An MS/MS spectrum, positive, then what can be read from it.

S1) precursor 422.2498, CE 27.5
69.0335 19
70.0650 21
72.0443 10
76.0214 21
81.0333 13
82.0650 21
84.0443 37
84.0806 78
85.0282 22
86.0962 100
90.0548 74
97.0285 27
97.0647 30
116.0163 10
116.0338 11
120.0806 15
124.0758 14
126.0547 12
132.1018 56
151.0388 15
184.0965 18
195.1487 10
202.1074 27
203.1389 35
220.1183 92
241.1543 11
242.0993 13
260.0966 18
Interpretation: By mass alone: 132.1018 C6H14NO2+, 126.0547 C6H8NO2+, 124.0758 C7H10NO+, 120.0806 C8H10N+, 116.0338 C4H6NO3+, 97.0647 C6H9O+, 97.0285 C5H5O2+, 90.0548 C3H8NO2+, 86.0962 C5H12N+, 85.0282 C4H5O2+, 84.0806 C5H10N+, 84.0443 C4H6NO+, 82.0650 C5H8N+, 81.0333 C5H5O+, 72.0443 C3H6NO+, 70.0650 C4H8N+, 69.0335 C4H5O+. Candidate ion formulas, none certain: C18H36N3O8+ (92% of fragment height). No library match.

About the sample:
Species named by the depositors: Manihot esculenta
Instrument: Q Exactive
Dataset: Reference metabolome of Manihot esculenta, several tissues, redundant spectra removed
